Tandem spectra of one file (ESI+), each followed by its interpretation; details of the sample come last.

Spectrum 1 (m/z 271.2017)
99.092	170	C5H11N2+ (C9H16O3 lost)
109.065	18	C7H9O+ (C7H18N2O2 lost)
109.101	21	C8H13+ (C6H14N2O3 lost)
111.080	19	C7H11O+ (C7H16N2O2 lost)
119.086	21	C9H11+ (C5H16N2O3 lost)
123.080	25	C8H11O+ (C6H16N2O2 lost)
137.060	17	C8H9O2+ (C6H18N2O lost)
147.080	24	C10H11O+ (C4H16N2O2 lost)
151.075	19
165.091	30
175.076	26
179.107	17	C11H15O2+ (C3H12N2O lost)
189.091	25
193.086	30
207.101	55
211.097	17
225.112	24
225.196	129	C13H25N2O+ (CH2O2 lost)
235.097	31
253.106	35
254.105	19
271.202	999	C14H27N2O3+ precursor
C14H27N2O3+; most likely C14H26N2O3 as [M+H]+. No structure assigned. A better scan would help confirm this. Elutes at 261 s.

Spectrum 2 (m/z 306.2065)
85.065	38	C5H9O+
99.044	31	C5H7O2+
127.039	55	C6H7O3+ (C12H21N lost)
149.060	289	C9H9O2+ (C9H19NO lost)
166.086	99	C9H12NO2+ (C9H16O lost)
169.086	36	C9H13O3+ (C9H15N lost)
193.086	29	C11H13O3+ (C7H15N lost)
204.102	36	C12H14NO2+ (C6H14O lost)
206.118	375	C12H16NO2+ (C6H12O lost)
207.102	27	C12H15O3+ (C6H13N lost)
221.081	36
225.112	42
235.097	33
239.092	28
243.122	38
253.107	81
260.128	27
271.117	76
288.125	50
288.161	37
288.194	55
306.207	999	C18H28NO3+ precursor
Ion formula probably C18H28NO3+. Elutes at 266 s.

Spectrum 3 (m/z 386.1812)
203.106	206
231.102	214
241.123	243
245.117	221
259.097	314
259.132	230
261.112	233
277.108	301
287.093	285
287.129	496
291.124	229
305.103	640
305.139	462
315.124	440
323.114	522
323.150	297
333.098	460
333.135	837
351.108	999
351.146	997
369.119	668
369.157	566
C18H28NO8+; most likely C18H24O8 as [M+NH4]+. No structure assigned. Elutes at 266 s.

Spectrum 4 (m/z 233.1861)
95.085	29
97.101	25
107.085	55	C8H11+ (C3H14N2O3 lost)
125.096	56	C8H13O+ (C3H12N2O2 lost)
135.080	71
142.123	37
152.107	45	C9H14NO+ (C2H11NO2 lost)
153.091	70
170.118	999	C9H16NO2+ (C2H9NO lost)
188.128	106	C9H18NO3+ (C2H7N lost)
C11H25N2O3+; most likely C11H21NO3 as [M+NH4]+. No structure assigned. Elutes at 269 s.
Ranked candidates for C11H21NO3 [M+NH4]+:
  ethyl 9-amino-9-oxononanoate, CCOC(=O)CCCCCCCC(N)=O: 0.11
  something else: 0.89

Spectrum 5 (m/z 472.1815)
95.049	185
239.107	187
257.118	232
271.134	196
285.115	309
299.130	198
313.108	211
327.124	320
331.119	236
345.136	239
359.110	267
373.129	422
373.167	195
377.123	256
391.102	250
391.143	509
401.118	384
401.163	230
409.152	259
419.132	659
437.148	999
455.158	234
C21H30NO11+; most likely C21H26O11 as [M+NH4]+. No structure assigned. Elutes at 270 s.

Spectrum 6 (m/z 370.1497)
203.107	157	C13H15O2+ (C4H9NO6 lost)
229.122	163	C15H17O2+ (C2H7NO6 lost)
243.102	235	C15H15O3+ (C2H9NO5 lost)
243.137	184
245.117	187	C15H17O3+ (C2H7NO5 lost)
247.097	174	C14H15O4+ (C3H9NO4 lost)
261.113	273	C15H17O4+ (C2H7NO4 lost)
271.099	242
271.132	273
289.107	477	C16H17O5+ (CH7NO3 lost)
289.144	353
299.128	179
307.118	511	C16H19O6+ (CH5NO2 lost)
317.102	459	C17H17O6+ (2 H2O + NH3 lost)
317.139	551
324.264	258
335.113	999	C17H19O7+ (H2O + NH3 lost)
335.150	752
352.141	194
353.124	718	C17H21O8+ (NH3 lost)
353.160	486
370.155	265
C17H24NO8+; most likely C17H20O8 as [M+NH4]+. No structure assigned. Elutes at 271 s.

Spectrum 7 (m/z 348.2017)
81.070	49	C6H9+
101.060	95	C5H9O2+
109.065	357	C7H9O+
111.044	67	C6H7O2+
121.101	33
123.081	99	C8H11O+
127.076	40
141.091	44	C8H13O2+
169.086	999	C9H13O3+ (C7H17NO4 lost)
172.134	29
221.118	25
249.112	38
267.125	38
267.158	29
277.107	34
285.133	26
295.118	65
313.092	26
313.128	68
313.165	52	C16H25O6+ (H2O + NH3 lost)
330.137	27
331.177	25
C16H30NO7+; most likely C16H26O7 as [M+NH4]+. No structure assigned. Elutes at 271 s.

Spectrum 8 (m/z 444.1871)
86.097	266
97.029	246	C5H5O2+
145.050	327	C6H9O4+
173.081	352	C8H13O4+
243.102	311	C15H15O3+
257.118	270
285.113	245	C17H17O4+ (C3H13NO6 lost)
299.128	275	C18H19O4+ (C2H11NO6 lost)
317.102	265	C17H17O6+ (C3H13NO4 lost)
327.122	257	C19H19O5+ (CH11NO5 lost)
331.118	275	C18H19O6+ (C2H11NO4 lost)
345.134	680	C19H21O6+ (CH9NO4 lost)
349.129	342	C18H21O7+ (C2H9NO3 lost)
363.107	413	C18H19O8+ (C2H11NO2 lost)
363.144	621	C19H23O7+ (CH7NO3 lost)
373.129	418	C20H21O7+ (H9NO3 lost)
381.113	290
391.100	309
391.141	983
409.110	425
409.155	999
427.171	329
Ion formula C20H30NO10+; adduct and structure open. Elutes at 273 s.

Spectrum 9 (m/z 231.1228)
83.086	999	C6H11+ (C5H8O5 lost)
93.070	180	C7H9+ (C4H10O5 lost)
95.086	130	C7H11+ (C4H8O5 lost)
97.065	111	C6H9O+ (C5H10O4 lost)
99.044	119	C5H7O2+ (C6H12O3 lost)
107.086	121	C8H11+ (C3H8O5 lost)
111.081	607	C7H11O+ (C4H8O4 lost)
121.065	117	C8H9O+ (C3H10O4 lost)
121.101	120
129.091	131	C7H13O2+ (C4H6O3 lost)
135.081	162	C9H11O+ (C2H8O4 lost)
139.075	195	C8H11O2+ (C3H8O3 lost)
157.086	519	C8H13O3+ (C3H6O2 lost)
163.076	160	C10H11O2+ (CH8O3 lost)
167.107	110	C10H15O2+ (CH2O2 + H2O lost)
175.097	831	C8H15O4+ (C3H4O lost)
178.095	133
195.102	143	C11H15O3+ (2 H2O lost)
196.106	118
213.112	715	C11H17O4+ (H2O lost)
214.115	109
231.122	515	C11H19O5+ precursor
Tentatively the lipid MG 8:1;O2 (C11H20O6, [M+H-H2O]+). Elutes at 275 s.

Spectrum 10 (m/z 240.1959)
86.060	105	C4H8NO+ (C10H18O lost)
87.044	228	C4H7O2+ (C10H19N lost)
98.060	64	C5H8NO+ (C9H18O lost)
102.055	25
104.071	960	C4H10NO2+ (C10H16 lost)
116.071	93	C5H10NO2+ (C9H16 lost)
138.091	23
152.107	30
166.086	54
170.118	88	C9H16NO2+ (C5H10 lost)
172.133	544	C9H18NO2+ (C5H8 lost)
180.101	39
194.117	35
204.124	31
205.086	23
208.061	31
208.097	64
222.077	33
222.113	82
222.150	22
223.097	36
240.196	999	C14H26NO2+ precursor
C14H26NO2+; most likely C14H25NO2 as [M+H]+. No structure assigned. Elutes at 275 s.
Ranked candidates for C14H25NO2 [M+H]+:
  CC(C)=CCN(CC=C(C)C)CCCC(=O)O (in silico): 0.11
  something else: 0.89

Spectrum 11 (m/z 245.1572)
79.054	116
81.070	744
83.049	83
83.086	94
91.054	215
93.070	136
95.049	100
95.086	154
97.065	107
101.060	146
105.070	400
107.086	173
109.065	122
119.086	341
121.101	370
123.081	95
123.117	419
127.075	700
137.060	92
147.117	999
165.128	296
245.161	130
Ranked ion formulas (unconfirmed): C13H25O2S+ (97% of fragment height). Under C13H25O2S+: fragment formulas: 165.128 C11H17O+, 147.117 C11H15+, 127.075 C7H11O2+, 123.117 C9H15+, 123.081 C8H11O+, 119.086 C9H11+, 109.065 C7H9O+, 107.086 C8H11+, 105.070 C8H9+, 101.060 C5H9O2+, 97.065 C6H9O+, 95.086 C7H11+, 95.049 C6H7O+, 93.070 C7H9+, 91.054 C7H7+, 83.086 C6H11+, 83.049 C5H7O+, 81.070 C6H9+, 79.054 C6H7+. Elutes at 279 s.

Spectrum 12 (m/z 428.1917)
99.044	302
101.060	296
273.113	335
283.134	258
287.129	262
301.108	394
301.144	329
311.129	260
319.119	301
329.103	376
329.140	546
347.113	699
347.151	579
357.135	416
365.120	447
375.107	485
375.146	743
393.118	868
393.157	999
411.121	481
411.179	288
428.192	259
C20H30NO9+; most likely C20H26O9 as [M+NH4]+. No structure assigned. Elutes at 279 s.

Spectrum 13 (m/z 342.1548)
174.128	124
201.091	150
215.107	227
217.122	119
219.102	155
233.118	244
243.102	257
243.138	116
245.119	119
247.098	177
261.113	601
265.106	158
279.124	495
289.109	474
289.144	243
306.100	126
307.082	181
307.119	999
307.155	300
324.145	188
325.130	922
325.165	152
C16H24NO7+; most likely C16H20O7 as [M+NH4]+. No structure assigned. Elutes at 279 s.

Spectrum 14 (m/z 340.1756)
88.039	273	C3H6NO2+
95.086	222	C7H11+
114.091	240	C6H12NO+
241.122	139	C16H17O2+ (CH9NO4 lost)
259.097	211	C15H15O4+ (C2H11NO2 lost)
259.132	199	C16H19O3+ (CH7NO3 lost)
266.102	164	C13H16NO5+ (C4H10O lost)
277.108	196	C15H17O5+ (C2H9NO lost)
277.144	290	C16H21O4+ (CH5NO2 lost)
280.153	135
287.092	137
287.128	243	C17H19O4+ (2 H2O + NH3 lost)
294.136	137
294.171	512	C16H24NO4+ (CH2O2 lost)
305.103	322
305.139	499	C17H21O5+ (H2O + NH3 lost)
308.113	155
322.129	357
322.166	149	C17H24NO5+ (H2O lost)
323.113	439
323.152	662
340.176	999	C17H26NO6+ precursor
Ion formula C17H26NO6+; adduct and structure open. Elutes at 283 s.

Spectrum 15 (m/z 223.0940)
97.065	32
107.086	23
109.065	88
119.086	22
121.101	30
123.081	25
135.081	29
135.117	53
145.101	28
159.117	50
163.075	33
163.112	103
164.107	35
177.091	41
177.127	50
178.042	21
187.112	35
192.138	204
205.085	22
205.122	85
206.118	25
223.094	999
C10H16NaO4+; most likely C10H16O4 as [M+Na]+. No structure assigned. Elutes at 285 s.

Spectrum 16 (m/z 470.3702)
96.081	53	C6H10N+
113.107	26
114.091	122	C6H12NO+
209.165	185	C12H21N2O+
226.192	50	C12H24N3O+
227.175	25
228.160	50	C12H22NO3+
322.249	213	C18H32N3O2+ (C6H16N2O2 lost)
340.260	27
435.333	462	C24H43N4O3+ (H2O + NH3 lost)
453.344	999	C24H45N4O4+ (NH3 lost)
[M+NH4]+ of C24H44N4O4; best candidate, uncertain: O=C1CCCCCNC(=O)CCCCCNC(=O)CCCCCNC(=O)CCCCCN1. Class: Lactams. Elutes at 286 s.
Ranked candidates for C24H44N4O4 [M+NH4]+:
  O=C1CCCCCNC(=O)CCCCCNC(=O)CCCCCNC(=O)CCCCCN1: 0.63
  something else: 0.37

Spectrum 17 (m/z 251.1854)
81.070	99	C6H9+ (C6H18O5 lost)
99.080	58	C6H11O+ (C6H16O4 lost)
105.070	83	C8H9+ (C4H18O5 lost)
107.086	72	C8H11+ (C4H16O5 lost)
117.091	999	C6H13O2+ (C6H14O3 lost)
119.085	60	C9H11+ (C3H16O5 lost)
121.101	64
123.117	89	C9H15+ (C3H12O5 lost)
145.101	80
147.117	118	C11H15+ (CH12O5 lost)
163.112	78	C11H15O+ (CH12O4 lost)
175.133	197	C9H19O3+ (C3H8O2 lost)
205.043	63
205.121	68
206.118	134
208.170	59
219.077	114
222.185	208
233.118	64
234.113	55
234.185	354
251.184	313	C12H27O5+ precursor
Ion formula probably C12H27O5+. Elutes at 286 s.
Ranked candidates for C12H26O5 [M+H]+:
  Tetrapropylene glycol, CC(O)COC(C)COC(C)COC(C)CO: 0.15
  CC(O)COC(C)COCC(C)OCC(C)O: 0.08
  3,6,9,12,15-Pentaoxaheptadecane, CCOCCOCCOCCOCCOCC: 0.05
  something else: 0.72

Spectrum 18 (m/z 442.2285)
97.101	88	C7H13+
107.086	47	C8H11+
125.096	186	C8H13O+
135.080	30
171.102	121	C9H15O3+
189.112	294	C9H17O4+
227.128	819	C12H19O4+
245.139	999	C12H21O5+ (C6H15NO6 lost)
297.113	35
315.123	55
333.134	35
343.119	64
343.155	36
347.114	35
361.129	95
371.152	30
379.137	51
389.124	99
389.162	55
407.130	140
407.174	56
425.141	59
Tentatively the lipid MGMG 9:1;O2 (C18H32O11, [M+NH4]+). Elutes at 287 s.

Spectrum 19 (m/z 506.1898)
93.070	23
95.049	24
96.081	49
97.101	132	C7H13+
107.085	49	C8H11+
109.065	23
111.044	44	C6H7O2+
125.096	180	C8H13O+
135.080	32
143.107	21
153.091	44	C9H13O2+
171.102	148	C9H15O3+
189.112	292	C9H17O4+
227.128	999	C12H19O4+
245.139	999	C12H21O5+
453.142	23
471.155	115	C18H31O12S+ (H2O + NH3 lost)
Tentatively the lipid SQMG 9:1;O2 (C18H32O13S, [M+NH4]+). Elutes at 291 s.

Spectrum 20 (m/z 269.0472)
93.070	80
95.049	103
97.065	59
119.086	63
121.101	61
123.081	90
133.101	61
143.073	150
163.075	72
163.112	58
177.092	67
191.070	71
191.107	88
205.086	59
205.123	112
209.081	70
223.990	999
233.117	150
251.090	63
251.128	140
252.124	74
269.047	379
Neutral losses: C2H7N to 223.990. Small ions: 133.101 C10H13+, 123.081 C8H11O+, 119.086 C9H11+, 97.065 C6H9O+, 95.049 C6H7O+, 93.070 C7H9+. Elutes at 295 s.

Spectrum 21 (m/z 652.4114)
87.044	149	C4H7O2+
89.060	999	C4H9O2+ (*CCOCCO)
109.065	23
131.070	69	C6H11O3+
133.086	611	C6H13O3+ (*CCOCCOCCO)
177.113	114	C8H17O4+ (*CCOCCOCCOCCO)
511.558	25
523.204	21
635.379	32
[M+NH4]+ of C28H58O15, probably HO-PEG14-OH, OCCOCCOCCOCCOCCOCCOCCOCCOCCOCCOCCOCCOCCOCCO. Class: Organooxygen compounds. Elutes at 297 s.
Ranked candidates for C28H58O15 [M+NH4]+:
  HO-PEG14-OH, OCCOCCOCCOCCOCCOCCOCCOCCOCCOCCOCCOCCOCCOCCO: 0.86
  something else: 0.14

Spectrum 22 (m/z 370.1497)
201.091	146	C13H13O2+ (C4H11NO6 lost)
215.107	160	C14H15O2+ (C3H9NO6 lost)
229.123	182	C15H17O2+ (C2H7NO6 lost)
243.102	206	C15H15O3+ (C2H9NO5 lost)
243.138	186	C16H19O2+ (CH5NO6 lost)
245.117	139	C15H17O3+ (C2H7NO5 lost)
261.113	176	C15H17O4+ (C2H7NO4 lost)
271.097	137	C16H15O4+ (CH9NO4 lost)
271.133	282
275.095	149
275.126	163
289.108	404	C16H17O5+ (CH7NO3 lost)
289.144	390
299.128	165
307.118	405	C16H19O6+ (CH5NO2 lost)
307.154	247
317.102	291	C17H17O6+ (2 H2O + NH3 lost)
317.139	570
335.112	709	C17H19O7+ (H2O + NH3 lost)
335.150	999
353.123	579	C17H21O8+ (NH3 lost)
353.160	542
C17H24NO8+; most likely C17H20O8 as [M+NH4]+. No structure assigned. Elutes at 300 s.

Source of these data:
Source given for the study: environmental samples
Preparation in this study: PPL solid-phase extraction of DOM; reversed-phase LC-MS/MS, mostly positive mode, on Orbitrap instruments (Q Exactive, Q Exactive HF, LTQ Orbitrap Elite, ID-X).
Material: algae extract 45% in marine DOM
Extract: PPL solid-phase extraction
Method: laboratory 1
Project: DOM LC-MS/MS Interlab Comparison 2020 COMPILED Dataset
